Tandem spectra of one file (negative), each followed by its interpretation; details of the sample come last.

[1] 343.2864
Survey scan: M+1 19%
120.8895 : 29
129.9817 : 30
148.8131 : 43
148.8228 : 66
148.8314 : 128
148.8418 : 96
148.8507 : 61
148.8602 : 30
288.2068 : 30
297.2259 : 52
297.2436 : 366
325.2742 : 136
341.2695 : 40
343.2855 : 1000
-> Ion formula C20H39O4-; adduct and structure open. This scan alone may not settle the call. Estimated probability 0.94. Elutes at 2.7 min. Energy setting: 30.
Peak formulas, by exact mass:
m/z 297.2436 C18H33O3- (C2H6O lost)
m/z 325.2742 C20H37O3- (H2O lost)
m/z 343.2855 C20H39O4- precursor
Ranked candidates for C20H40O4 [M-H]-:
ethyl 10,18-dihydroxyoctadecanoate, CCOC(=O)CCCCCCCCC(O)CCCCCCCCO (11%)
ethyl 9,18-dihydroxyoctadecanoate, CCOC(=O)CCCCCCCC(O)CCCCCCCCCO (6%)
10,20-Dihydroxyeicosanoic acid, O=C(O)CCCCCCCCC(O)CCCCCCCCCCO (3%)
none of these (80%)

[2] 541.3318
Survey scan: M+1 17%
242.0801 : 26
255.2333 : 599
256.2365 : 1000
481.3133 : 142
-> Ion formula C25H51NO9P-; adduct and structure open. What was isolated is the M+1 isotope of that ion. Elutes at 3.0 min. Energy setting: 30.

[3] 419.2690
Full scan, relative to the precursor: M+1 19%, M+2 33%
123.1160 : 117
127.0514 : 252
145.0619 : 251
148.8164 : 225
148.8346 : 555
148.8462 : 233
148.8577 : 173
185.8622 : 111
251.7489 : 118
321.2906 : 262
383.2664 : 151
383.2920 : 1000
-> [M+Cl]- of C21H40N2O4; a weak lead is Gln-C16:0, CCCCCCCCCCCCCCCC(=O)NC(CCC(N)=O)C(=O)O or something close to it. Elutes at 3.2 min. Energy setting: 30.

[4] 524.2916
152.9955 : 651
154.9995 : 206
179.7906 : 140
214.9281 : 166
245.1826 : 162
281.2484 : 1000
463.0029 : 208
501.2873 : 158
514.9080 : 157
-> Likely the lipid LPS 18:1 (C24H46NO9P, [M-H]-). What was isolated is the M+2 isotope of that ion. Estimated probability 0.83. Elutes at 3.3 min. Energy setting: 30.

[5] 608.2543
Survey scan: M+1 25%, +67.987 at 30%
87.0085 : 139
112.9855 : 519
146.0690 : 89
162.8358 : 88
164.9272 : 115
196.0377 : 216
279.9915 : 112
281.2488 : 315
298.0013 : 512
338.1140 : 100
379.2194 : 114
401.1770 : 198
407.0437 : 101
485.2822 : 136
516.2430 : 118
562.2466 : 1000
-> Neutral losses: CH2O2 to 562.2466. Elutes at 3.4 min. Energy setting: 30.

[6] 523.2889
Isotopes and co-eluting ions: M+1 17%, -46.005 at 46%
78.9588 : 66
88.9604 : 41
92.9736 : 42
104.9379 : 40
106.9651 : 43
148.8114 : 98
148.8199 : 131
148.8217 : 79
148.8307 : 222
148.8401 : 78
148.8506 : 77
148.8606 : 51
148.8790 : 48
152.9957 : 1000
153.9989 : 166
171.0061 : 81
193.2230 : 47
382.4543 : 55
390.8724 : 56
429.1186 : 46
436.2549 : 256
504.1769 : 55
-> Ion formula C24H45NO9P-; adduct and structure open. Class: Glycerophospholipids. What was isolated is the M+1 isotope of that ion. Estimated probability 0.98. Elutes at 3.4 min. Energy setting: 30.

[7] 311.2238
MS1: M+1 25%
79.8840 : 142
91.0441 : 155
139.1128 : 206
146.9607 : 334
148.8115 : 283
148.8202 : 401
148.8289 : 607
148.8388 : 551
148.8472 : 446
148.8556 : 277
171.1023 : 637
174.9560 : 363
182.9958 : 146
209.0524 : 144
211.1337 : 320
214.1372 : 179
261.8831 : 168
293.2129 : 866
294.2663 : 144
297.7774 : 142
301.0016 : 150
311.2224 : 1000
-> Ion formula C18H31O4-; adduct and structure open. Possibly formed in the source. Much of the strong signal is not assigned to this ion. Elutes at 3.5 min. Energy setting: 30.

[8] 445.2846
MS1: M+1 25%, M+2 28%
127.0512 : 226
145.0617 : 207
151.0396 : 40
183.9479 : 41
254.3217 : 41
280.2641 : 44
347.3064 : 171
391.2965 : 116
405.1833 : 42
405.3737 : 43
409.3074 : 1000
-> A weak lead: FA 18:1 amide of glutamine, C23H42N2O4, [M+Cl]-. Estimated probability 0.50. Elutes at 3.6 min. Energy setting: 30.
Peak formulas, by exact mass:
m/z 127.0512 C5H7N2O2-
m/z 145.0617 C5H9N2O3-
m/z 280.2641 C18H34NO-
m/z 347.3064 C22H39N2O- (CH3ClO3 lost)
m/z 391.2965 C23H39N2O3- (H3ClO lost)
m/z 409.3074 C23H41N2O4- (HCl lost)

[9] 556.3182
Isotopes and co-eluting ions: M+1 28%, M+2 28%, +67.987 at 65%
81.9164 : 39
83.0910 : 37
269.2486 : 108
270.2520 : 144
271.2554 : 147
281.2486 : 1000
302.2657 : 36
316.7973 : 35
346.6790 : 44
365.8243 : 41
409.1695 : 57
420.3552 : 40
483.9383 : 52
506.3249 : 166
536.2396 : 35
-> Likely the lipid LPC 18:1 (C26H52NO7P, [M+Cl]-). Estimated probability 0.89. Elutes at 3.9 min. Energy setting: 30.
Peak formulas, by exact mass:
m/z 269.2486 C17H33O2-
m/z 281.2486 C18H33O2-

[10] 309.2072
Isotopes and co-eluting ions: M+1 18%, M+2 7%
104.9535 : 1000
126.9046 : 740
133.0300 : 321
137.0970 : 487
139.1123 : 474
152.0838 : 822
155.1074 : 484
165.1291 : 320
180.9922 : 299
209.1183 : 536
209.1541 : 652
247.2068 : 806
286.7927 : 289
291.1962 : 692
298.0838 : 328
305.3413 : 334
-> Best ion formula, uncertain: C18H29O4-. Class: Fatty Acyls. Estimated probability 0.89. Elutes at 4.2 min. Energy setting: 30.
Peak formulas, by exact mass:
m/z 133.0300 C8H5O2-
m/z 137.0970 C9H13O-
m/z 139.1123 C9H15O-
m/z 152.0838 C9H12O2-•
m/z 155.1074 C9H15O2-
m/z 165.1291 C11H17O-
m/z 209.1183 C12H17O3-
m/z 209.1541 C13H21O2-
m/z 247.2068 C17H27O- (CH2O3 lost)
m/z 291.1962 C18H27O3- (H2O lost)

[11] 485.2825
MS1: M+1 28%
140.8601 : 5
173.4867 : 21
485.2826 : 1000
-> Best ion formula, uncertain: C36H37O-. Possibly formed in the source. Elutes at 4.2 min. Energy setting: 30.

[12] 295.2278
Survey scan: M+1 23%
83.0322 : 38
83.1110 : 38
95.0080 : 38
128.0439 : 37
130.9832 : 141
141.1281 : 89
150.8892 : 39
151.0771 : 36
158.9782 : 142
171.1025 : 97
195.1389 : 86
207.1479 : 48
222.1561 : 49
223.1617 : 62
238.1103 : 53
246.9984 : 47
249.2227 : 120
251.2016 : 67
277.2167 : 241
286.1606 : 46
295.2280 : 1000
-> Ion formula C18H31O3-; adduct and structure open. This scan alone may not settle the call. Elutes at 4.3 min. Energy setting: 30.

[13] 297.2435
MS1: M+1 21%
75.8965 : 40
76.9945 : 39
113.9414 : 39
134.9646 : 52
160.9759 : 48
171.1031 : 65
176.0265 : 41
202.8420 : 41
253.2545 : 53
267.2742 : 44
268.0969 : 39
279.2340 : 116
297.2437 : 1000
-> Ion formula C18H33O3-; adduct and structure open. Elutes at 4.3 min. Energy setting: 30.

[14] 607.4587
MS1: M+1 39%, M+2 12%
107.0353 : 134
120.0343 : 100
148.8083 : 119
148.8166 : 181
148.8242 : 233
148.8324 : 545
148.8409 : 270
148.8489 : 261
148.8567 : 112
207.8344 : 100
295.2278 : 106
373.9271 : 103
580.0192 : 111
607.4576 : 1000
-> Best ion formula, uncertain: C36H63O7-. This scan alone may not settle the call. Much of the strong signal is not assigned to this ion. Elutes at 4.5 min. Energy setting: 30.

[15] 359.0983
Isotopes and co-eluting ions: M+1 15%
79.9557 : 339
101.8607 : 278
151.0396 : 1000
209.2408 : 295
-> Best ion formula, uncertain: C15H19O10-. Estimated probability 0.71. Elutes at 4.6 min. Energy setting: 30.
Peak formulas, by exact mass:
m/z 151.0396 C8H7O3-

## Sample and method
Species: Helicoverpa armigera
Mass spectrometer: Thermo Fusion Tribrid Orbitrap
Treatment: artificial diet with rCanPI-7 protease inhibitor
Time: late response (48 h)
Material: whole larvae
Medium: artificial diet
Method: negative mode
This injection: sample source: Late
Study: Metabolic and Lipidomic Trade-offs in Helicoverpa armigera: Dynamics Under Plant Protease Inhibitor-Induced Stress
